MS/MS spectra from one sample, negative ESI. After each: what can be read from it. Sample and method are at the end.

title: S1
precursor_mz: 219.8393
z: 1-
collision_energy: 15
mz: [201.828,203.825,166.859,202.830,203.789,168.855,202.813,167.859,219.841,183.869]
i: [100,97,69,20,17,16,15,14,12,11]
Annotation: Likely inorganic or metal-containing ion. (p = 0.80). RT 786 s.

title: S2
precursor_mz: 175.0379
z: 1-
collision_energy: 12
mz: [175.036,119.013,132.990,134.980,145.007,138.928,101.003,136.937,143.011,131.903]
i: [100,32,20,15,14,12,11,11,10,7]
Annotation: Precursor loses CH4O to 143.011, C3H6 to 132.990. RT 798 s.

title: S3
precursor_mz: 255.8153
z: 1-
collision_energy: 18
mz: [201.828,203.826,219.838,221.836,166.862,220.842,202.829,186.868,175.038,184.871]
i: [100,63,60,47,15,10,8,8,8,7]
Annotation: Likely inorganic or metal-containing ion. (p = 0.80). RT 884 s.

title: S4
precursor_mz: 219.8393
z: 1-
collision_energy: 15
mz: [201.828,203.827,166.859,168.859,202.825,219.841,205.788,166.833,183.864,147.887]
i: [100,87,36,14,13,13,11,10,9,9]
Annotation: Likely inorganic or metal-containing ion. (p = 0.80). RT 833 s.

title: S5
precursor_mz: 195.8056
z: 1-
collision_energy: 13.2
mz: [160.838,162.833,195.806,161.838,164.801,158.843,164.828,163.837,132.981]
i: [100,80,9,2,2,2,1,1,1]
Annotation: Likely inorganic or metal-containing ion. (p = 0.80). RT 842 s.

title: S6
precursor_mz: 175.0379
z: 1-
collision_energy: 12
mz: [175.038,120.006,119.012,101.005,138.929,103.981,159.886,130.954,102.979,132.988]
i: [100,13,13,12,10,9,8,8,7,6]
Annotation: Best ion formula, uncertain: C10H7O3-. This scan alone may not settle the call. RT 869 s.

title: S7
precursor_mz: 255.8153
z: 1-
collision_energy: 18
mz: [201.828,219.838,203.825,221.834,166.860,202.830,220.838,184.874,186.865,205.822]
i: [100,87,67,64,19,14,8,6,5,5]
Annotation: Likely inorganic or metal-containing ion. (p = 0.80). RT 848 s.

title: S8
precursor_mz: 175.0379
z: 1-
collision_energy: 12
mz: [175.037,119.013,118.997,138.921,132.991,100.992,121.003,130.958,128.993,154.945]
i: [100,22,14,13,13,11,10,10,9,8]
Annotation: Best ion formula, uncertain: C10H7O3-. This scan alone may not settle the call. RT 787 s.

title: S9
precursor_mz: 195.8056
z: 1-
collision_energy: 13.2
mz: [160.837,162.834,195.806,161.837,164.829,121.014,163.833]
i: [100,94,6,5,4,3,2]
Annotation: Likely inorganic or metal-containing ion. (p = 0.80). RT 772 s.

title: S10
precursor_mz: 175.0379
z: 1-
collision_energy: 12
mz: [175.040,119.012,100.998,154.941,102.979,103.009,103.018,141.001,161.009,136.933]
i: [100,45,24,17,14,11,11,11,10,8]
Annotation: The ion is C10H7O3-. This scan alone may not settle the call. RT 845 s.

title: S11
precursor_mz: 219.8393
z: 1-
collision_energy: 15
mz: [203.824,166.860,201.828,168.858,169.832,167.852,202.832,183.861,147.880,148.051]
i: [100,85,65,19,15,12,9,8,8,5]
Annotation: Likely inorganic or metal-containing ion. (p = 0.80). RT 797 s.

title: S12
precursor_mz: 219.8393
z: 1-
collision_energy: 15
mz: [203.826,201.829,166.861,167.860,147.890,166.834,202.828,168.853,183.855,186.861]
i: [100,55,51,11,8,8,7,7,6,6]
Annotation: Likely inorganic or metal-containing ion. (p = 0.80). RT 880 s.

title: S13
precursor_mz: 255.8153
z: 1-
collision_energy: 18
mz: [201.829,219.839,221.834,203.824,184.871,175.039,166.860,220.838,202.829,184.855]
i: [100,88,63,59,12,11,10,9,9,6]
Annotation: Likely inorganic or metal-containing ion. (p = 0.80). RT 836 s.

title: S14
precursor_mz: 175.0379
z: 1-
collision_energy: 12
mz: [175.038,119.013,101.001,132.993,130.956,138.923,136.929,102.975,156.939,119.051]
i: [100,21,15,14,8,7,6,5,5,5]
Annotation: The ion is C10H7O3-. This scan alone may not settle the call. RT 775 s.

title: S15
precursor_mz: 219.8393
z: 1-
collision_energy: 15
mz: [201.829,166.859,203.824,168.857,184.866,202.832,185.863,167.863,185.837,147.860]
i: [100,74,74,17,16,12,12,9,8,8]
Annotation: Likely inorganic or metal-containing ion. (p = 0.80). RT 774 s.

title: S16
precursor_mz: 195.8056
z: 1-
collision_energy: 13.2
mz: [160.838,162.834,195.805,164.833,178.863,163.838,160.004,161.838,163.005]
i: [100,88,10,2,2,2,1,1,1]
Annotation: Likely inorganic or metal-containing ion. (p = 0.80). RT 807 s.

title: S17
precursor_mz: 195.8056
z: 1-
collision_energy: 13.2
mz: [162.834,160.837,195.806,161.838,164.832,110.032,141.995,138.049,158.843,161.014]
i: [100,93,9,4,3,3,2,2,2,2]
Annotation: Likely inorganic or metal-containing ion. (p = 0.80). RT 866 s.

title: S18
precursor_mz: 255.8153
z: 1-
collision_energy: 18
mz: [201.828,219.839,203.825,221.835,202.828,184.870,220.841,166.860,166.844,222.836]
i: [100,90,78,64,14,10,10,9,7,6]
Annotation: Likely inorganic or metal-containing ion. (p = 0.80). RT 813 s.

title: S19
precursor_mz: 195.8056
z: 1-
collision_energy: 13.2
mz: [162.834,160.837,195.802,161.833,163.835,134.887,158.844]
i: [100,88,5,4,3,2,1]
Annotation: Likely inorganic or metal-containing ion. (p = 0.80). RT 784 s.

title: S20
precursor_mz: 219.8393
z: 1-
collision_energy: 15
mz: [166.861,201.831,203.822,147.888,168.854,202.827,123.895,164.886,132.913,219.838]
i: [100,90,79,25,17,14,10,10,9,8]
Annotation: Likely inorganic or metal-containing ion. (p = 0.80). RT 869 s.

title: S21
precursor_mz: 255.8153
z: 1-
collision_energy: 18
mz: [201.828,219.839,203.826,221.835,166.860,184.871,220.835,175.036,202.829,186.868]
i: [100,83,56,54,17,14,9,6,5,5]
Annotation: Likely inorganic or metal-containing ion. (p = 0.80). RT 801 s.

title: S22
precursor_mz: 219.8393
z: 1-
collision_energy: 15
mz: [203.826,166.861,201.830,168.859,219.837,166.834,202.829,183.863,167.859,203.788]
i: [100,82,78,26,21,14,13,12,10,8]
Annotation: Likely inorganic or metal-containing ion. (p = 0.80). RT 857 s.

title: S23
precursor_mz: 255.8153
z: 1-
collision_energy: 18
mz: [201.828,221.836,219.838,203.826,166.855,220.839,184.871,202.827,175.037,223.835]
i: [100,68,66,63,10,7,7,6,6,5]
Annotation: Likely inorganic or metal-containing ion. (p = 0.80). RT 791 s.

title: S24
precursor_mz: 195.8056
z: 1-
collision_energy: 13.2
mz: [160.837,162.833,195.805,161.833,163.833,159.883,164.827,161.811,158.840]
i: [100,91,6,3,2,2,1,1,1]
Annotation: Likely inorganic or metal-containing ion. (p = 0.80). RT 854 s.

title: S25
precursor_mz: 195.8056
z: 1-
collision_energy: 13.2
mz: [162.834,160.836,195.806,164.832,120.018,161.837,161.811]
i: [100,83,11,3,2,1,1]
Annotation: Likely inorganic or metal-containing ion. (p = 0.80). RT 830 s.

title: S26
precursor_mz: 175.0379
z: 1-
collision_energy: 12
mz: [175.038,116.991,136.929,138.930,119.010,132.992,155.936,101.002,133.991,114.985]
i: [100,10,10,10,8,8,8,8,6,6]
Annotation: Best ion formula, uncertain: C10H7O3-. This scan alone may not settle the call. RT 821 s.

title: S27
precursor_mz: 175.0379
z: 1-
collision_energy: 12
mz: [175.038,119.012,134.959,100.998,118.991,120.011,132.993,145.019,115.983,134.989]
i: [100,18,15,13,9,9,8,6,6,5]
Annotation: Best ion formula, uncertain: C10H7O3-. This scan alone may not settle the call. RT 833 s.

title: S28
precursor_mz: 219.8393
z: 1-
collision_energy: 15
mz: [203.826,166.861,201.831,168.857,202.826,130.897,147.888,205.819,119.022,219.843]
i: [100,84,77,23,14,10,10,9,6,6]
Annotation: Likely inorganic or metal-containing ion. (p = 0.80). RT 821 s.

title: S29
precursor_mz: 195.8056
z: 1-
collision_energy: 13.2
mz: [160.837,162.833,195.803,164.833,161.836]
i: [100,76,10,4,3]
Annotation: Likely inorganic or metal-containing ion. (p = 0.80). RT 795 s.

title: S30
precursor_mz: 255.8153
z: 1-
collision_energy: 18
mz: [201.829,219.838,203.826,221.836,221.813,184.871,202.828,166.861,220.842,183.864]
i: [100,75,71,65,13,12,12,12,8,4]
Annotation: Likely inorganic or metal-containing ion. (p = 0.80). RT 860 s.

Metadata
Organism: Homo sapiens
Instrument: Agilent 6550 QTOF
Method: HILIC negative mode
Material: follicular fluid
This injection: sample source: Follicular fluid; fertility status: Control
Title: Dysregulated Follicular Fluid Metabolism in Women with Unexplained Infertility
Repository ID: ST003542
